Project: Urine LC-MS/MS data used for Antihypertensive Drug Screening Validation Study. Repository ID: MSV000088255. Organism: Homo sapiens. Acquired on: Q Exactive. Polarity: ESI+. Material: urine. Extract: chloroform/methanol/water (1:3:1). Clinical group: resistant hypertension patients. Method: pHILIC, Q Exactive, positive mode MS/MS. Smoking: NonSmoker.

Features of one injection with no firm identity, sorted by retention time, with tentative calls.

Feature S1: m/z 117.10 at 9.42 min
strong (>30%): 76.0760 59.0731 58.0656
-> No annotation.

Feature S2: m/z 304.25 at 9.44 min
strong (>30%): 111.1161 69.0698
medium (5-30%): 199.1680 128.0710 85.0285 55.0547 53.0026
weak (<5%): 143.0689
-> Fragments with one fitting formula: 85.0285 C4H5O2+, 69.0698 C5H9+, 55.0547 C4H7+.

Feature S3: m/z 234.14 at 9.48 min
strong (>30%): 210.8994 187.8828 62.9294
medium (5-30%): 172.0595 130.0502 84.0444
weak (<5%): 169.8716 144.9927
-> No annotation.

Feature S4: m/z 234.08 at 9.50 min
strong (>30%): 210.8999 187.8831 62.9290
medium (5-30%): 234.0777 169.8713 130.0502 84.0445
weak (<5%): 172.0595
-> Reads as inorganic or metal-containing ion. Confidence 0.80.

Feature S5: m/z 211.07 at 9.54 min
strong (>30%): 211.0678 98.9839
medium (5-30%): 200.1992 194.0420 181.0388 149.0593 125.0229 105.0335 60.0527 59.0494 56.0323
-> Fragments with one fitting formula: 125.0229 C6H5O3+, 59.0494 C3H7O+.

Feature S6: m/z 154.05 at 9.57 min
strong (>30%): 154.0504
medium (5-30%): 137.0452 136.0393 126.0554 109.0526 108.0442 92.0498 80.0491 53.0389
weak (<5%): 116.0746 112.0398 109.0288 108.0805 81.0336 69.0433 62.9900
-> Fragments with one fitting formula: 126.0554 C6H8NO2+, 112.0398 C5H6NO2+, 109.0288 C6H5O2+, 108.0442 C6H6NO+, 92.0498 C6H6N+, 81.0336 C5H5O+, 80.0491 C5H6N+, 53.0389 C4H5+.

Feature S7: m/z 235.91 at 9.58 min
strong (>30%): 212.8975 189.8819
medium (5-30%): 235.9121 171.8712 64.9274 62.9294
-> Reads as inorganic or metal-containing ion. Confidence 0.80.

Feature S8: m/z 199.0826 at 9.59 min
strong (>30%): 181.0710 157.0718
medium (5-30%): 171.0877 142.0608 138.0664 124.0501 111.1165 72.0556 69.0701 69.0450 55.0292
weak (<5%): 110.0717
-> Fragments with one fitting formula: 171.0877 C6H11N4O2+, 142.0608 C5H8N3O2+, 138.0664 C6H8N3O+, 124.0501 C5H6N3O+, 72.0556 C2H6N3+, 69.0701 C5H9+, 69.0450 C3H5N2+, 55.0292 C2H3N2+.

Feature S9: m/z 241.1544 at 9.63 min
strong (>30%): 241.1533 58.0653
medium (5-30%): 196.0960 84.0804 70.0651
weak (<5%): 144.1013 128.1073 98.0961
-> Fragments with one fitting formula: 128.1073 C7H14NO+, 98.0961 C6H12N+, 84.0804 C5H10N+, 70.0651 C4H8N+, 58.0653 C3H8N+. Often a marker: 84.0804 (lysine or pipecolate immonium), 70.0651 (proline immonium); isomers are possible.

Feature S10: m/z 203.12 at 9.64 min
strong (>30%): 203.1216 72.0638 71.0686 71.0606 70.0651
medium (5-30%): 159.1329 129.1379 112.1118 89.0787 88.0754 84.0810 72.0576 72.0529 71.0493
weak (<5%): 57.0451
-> Fragments with one fitting formula: 112.1118 C7H14N+, 88.0754 C4H10NO+, 84.0810 C5H10N+, 71.0606 C3H7N2+, 71.0493 C4H7O+, 70.0651 C4H8N+, 57.0451 C2H5N2+. Often a marker: 84.0810 (lysine or pipecolate immonium), 70.0651 (proline immonium); isomers are possible.

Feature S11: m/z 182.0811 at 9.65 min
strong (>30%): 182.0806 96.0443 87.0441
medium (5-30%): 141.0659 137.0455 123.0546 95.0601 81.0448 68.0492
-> Fragments with one fitting formula: 141.0659 C6H9N2O2+, 137.0455 C5H5N4O+, 96.0443 C5H6NO+, 87.0441 C4H7O2+, 68.0492 C4H6N+.

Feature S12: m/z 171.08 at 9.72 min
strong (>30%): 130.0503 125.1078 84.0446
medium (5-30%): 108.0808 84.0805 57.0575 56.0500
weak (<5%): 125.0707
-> Fragments with one fitting formula: 108.0808 C7H10N+.

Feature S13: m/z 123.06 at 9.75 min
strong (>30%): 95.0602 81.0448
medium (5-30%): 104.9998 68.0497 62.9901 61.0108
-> Unknown.

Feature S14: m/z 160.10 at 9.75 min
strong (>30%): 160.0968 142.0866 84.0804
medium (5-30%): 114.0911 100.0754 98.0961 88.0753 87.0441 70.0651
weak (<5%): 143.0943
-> Unassigned.

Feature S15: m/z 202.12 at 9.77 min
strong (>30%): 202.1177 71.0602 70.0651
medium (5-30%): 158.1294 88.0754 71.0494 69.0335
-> Fragments with one fitting formula: 158.1294 C7H16N3O+, 88.0754 C4H10NO+, 71.0602 C3H7N2+, 71.0494 C4H7O+, 70.0651 C4H8N+, 69.0335 C4H5O+. Often a marker: 70.0651 (proline immonium); isomers are possible.

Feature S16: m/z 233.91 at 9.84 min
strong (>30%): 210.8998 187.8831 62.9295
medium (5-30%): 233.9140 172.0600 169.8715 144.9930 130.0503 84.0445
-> Reads as inorganic or metal-containing ion. Confidence 0.80.

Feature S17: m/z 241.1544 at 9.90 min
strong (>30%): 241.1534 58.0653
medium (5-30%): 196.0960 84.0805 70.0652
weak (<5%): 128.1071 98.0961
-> Fragments with one fitting formula: 128.1071 C7H14NO+, 84.0805 C5H10N+, 70.0652 C4H8N+, 58.0653 C3H8N+. Often a marker: 84.0805 (lysine or pipecolate immonium), 70.0652 (proline immonium); isomers are possible.

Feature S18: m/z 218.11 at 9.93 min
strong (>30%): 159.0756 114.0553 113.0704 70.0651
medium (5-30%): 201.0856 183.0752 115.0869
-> Unknown.

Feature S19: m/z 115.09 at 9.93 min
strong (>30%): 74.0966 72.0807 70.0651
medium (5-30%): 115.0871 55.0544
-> Not annotated.

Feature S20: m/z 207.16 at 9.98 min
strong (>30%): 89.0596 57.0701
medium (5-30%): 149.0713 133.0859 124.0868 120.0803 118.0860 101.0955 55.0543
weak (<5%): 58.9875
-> Fragments with one fitting formula: 133.0859 C6H13O3+, 124.0868 C6H10N3+, 89.0596 C4H9O2+, 57.0701 C4H9+. Often a marker: 89.0596 (polyethylene glycol unit); isomers are possible.

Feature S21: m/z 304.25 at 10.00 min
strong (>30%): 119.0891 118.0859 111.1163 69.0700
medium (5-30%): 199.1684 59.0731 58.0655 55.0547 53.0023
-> Fragments with one fitting formula: 111.1163 C8H15+, 69.0700 C5H9+, 58.0655 C3H8N+, 55.0547 C4H7+.

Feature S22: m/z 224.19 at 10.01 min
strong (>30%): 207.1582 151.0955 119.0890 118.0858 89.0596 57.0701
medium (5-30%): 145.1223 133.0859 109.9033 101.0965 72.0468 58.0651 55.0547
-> No annotation.

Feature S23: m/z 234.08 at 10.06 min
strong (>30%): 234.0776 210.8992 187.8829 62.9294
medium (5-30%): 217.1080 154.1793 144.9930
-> Reads as inorganic or metal-containing ion. Confidence 0.80.

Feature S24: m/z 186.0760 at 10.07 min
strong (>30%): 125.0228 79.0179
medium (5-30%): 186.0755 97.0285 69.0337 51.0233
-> Fragments with one fitting formula: 97.0285 C5H5O2+, 79.0179 C5H3O+, 69.0337 C4H5O+, 51.0233 C4H3+.

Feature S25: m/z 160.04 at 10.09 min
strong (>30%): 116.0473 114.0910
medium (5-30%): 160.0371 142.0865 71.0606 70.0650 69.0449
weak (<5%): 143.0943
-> Fragments with one fitting formula: 71.0606 C3H7N2+, 69.0449 C3H5N2+.
